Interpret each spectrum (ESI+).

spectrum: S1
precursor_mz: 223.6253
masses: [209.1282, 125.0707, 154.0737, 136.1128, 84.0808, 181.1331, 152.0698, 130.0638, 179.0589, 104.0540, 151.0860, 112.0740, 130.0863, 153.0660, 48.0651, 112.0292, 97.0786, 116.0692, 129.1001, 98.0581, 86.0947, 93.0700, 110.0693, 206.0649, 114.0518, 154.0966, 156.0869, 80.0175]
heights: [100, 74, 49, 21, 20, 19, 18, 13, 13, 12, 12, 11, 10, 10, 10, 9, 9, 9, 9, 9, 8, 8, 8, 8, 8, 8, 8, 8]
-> No formula scored well. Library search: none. Observed at 0.6 min.

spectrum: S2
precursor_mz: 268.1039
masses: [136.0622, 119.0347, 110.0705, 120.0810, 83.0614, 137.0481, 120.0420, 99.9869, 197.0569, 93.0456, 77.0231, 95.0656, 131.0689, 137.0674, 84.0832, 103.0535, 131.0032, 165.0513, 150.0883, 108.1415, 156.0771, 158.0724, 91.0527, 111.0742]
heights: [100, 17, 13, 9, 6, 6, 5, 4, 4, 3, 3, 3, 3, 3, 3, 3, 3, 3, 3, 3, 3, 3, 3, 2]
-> Likely Adenosine, Nc1ncnc2c1ncn2C1OC(CO)C(O)C1O (C10H13N5O4, [M+H]+). Class: Purine nucleosides. (p = 0.80). Observed at 0.6 min.
Ranked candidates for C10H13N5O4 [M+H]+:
- Adenosine, Nc1ncnc2c1ncn2C1OC(CO)C(O)C1O, p=80%
- other, p=20%
Peak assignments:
- 83.0614 = C4H7N2+
- 110.0705 = C5H8N3+
- 120.0810 = C8H10N+
- 136.0622 = C5H6N5+ protonated adenine

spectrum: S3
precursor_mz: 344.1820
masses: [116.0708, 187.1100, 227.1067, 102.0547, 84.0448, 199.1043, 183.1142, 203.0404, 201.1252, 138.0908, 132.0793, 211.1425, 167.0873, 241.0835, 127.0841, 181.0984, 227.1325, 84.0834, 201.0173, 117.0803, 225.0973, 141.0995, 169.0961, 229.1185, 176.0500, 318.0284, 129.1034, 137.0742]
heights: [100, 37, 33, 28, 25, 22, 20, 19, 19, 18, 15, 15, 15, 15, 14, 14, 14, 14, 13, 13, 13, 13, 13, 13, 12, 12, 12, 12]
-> Tentative composition C15H26N3O6+. This spectrum alone may not be enough to confirm it. (p = 0.59). Observed at 2.0 min.
Ranked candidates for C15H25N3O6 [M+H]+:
- Val-Glu-Pro, CC(C)C(N)C(=O)NC(CCC(=O)O)C(=O)N1CCCC1C(=O)O, p=34%
- Glu-Val-Pro, CC(C)C(NC(=O)C(N)CCC(=O)O)C(=O)N1CCCC1C(=O)O, p=4%
- other, p=62%
Peak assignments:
- 84.0448 = C4H6NO+
- 102.0547 = C4H8NO2+
- 116.0708 = C5H10NO2+
- 132.0793 = C9H10N+
- 138.0908 = C8H12NO+
- 169.0961 = C8H13N2O2+
- 211.1425 = C11H19N2O2+
- 229.1185 = C10H17N2O4+

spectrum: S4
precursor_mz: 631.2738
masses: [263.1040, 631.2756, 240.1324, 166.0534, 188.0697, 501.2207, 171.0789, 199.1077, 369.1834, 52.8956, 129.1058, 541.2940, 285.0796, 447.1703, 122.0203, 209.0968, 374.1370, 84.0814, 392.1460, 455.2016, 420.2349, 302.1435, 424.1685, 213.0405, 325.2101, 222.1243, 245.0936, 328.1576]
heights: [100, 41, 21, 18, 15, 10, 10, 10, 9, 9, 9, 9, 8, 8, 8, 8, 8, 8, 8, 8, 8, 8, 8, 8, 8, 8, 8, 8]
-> Tentative composition C26H43N6O10S+. A better scan would help confirm this. (p = 0.70). Observed at 2.3 min.
Ranked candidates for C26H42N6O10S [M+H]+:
- CS(=O)CCC(NC(=O)C1CCCN1C(=O)C(CCC(=O)O)NC(=O)C(CCCCN)NC(=O)C1CCC(=O)N1)C(=O)O (in silico), p=14%
- other, p=86%
Peak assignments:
- 84.0814 = C5H10N+
- 166.0534 = C5H12NO3S+
- 171.0789 = C12H11O+
- 188.0697 = C11H10NO2+
- 199.1077 = C9H15N2O3+
- 209.0968 = C15H13O+
- 240.1324 = C11H18N3O3+
- 541.2940 = C24H41N6O8+ (loss of C2H2O2S)
- 631.2756 = C26H43N6O10S+ precursor

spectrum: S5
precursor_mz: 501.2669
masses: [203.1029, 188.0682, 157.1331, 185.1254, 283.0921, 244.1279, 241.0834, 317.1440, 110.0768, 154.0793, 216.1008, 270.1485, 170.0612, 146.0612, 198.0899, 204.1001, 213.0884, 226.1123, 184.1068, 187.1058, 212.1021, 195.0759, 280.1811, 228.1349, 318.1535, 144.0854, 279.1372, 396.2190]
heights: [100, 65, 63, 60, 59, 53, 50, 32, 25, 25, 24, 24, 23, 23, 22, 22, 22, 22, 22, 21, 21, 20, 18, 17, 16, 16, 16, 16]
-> No formula scored well. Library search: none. Observed at 2.5 min.

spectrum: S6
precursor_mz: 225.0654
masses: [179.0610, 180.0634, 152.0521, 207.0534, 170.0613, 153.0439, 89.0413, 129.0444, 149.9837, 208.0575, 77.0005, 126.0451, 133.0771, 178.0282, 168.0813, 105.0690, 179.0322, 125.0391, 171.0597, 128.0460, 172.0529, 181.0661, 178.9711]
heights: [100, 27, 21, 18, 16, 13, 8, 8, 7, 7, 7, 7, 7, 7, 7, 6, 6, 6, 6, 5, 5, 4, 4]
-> Tentatively phenazine-1-carboxylic acid, O=C(O)c1cccc2nc3ccccc3nc12 (C13H8N2O2, [M+H]+). A better scan would help confirm this. (p = 0.57). Observed at 4.9 min.
Ranked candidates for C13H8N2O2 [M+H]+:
- phenazine-1-carboxylic acid, O=C(O)c1cccc2nc3ccccc3nc12, p=57%
- other, p=43%
Peak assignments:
- 129.0444 = C8H5N2+ (loss of C5H4O2)
- 179.0610 = C12H7N2+ (loss of CH2O2)
- 207.0534 = C13H7N2O+ (loss of H2O)

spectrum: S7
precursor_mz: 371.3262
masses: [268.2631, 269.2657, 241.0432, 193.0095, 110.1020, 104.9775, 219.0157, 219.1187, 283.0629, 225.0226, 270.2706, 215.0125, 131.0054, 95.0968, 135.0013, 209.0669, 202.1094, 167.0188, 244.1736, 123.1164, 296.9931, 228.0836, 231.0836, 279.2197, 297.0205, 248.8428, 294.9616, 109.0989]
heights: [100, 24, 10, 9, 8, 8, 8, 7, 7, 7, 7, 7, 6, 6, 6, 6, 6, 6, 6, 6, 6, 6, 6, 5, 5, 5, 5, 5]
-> Tentative composition C21H43N2O3+. (p = 0.57). Observed at 6.1 min.
Peak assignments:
- 123.1164 = C9H15+
- 268.2631 = C17H34NO+

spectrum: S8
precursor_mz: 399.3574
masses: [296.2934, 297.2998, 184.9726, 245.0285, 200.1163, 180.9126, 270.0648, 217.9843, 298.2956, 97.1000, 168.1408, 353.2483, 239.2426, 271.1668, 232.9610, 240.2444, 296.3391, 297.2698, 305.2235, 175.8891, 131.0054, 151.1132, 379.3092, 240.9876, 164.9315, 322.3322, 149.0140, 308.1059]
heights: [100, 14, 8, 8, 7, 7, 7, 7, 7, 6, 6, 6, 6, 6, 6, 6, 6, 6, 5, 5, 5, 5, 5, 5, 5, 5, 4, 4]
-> Likely formula C23H46N2O3 ([M+H]+, ion C23H47N2O3+). Class: Carboxylic acids and derivatives. (p = 0.89). Observed at 6.7 min.
Ranked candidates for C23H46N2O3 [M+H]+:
- pendecamaine, CCCCCCCCCCCCCCCC(=O)NCCC[N+](C)(C)CC(=O)[O-], p=47%
- other, p=53%
Peak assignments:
- 97.1000 = C7H13+
- 296.2934 = C19H38NO+

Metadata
Species named by the depositors: Homo sapiens
Acquired on: maXis
Preparation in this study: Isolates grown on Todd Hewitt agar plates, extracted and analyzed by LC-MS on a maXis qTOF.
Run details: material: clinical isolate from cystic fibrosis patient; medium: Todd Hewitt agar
Study: CF Strains Todd Hewitt Agar
